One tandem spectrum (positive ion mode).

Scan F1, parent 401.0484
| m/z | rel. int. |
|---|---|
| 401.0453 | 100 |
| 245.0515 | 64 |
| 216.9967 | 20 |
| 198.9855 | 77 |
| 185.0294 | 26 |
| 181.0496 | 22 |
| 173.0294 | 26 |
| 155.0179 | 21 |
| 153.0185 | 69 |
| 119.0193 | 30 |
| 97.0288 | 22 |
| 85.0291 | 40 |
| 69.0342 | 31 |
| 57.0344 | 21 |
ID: By mass alone: 97.0288 C5H5O2+. Energy setting: 27.5.

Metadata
Study organism: Syzygium hancei
Acquired on: Q Exactive
Data set: Reference metabolome of Syzygium hancei, several tissues, redundant spectra removed
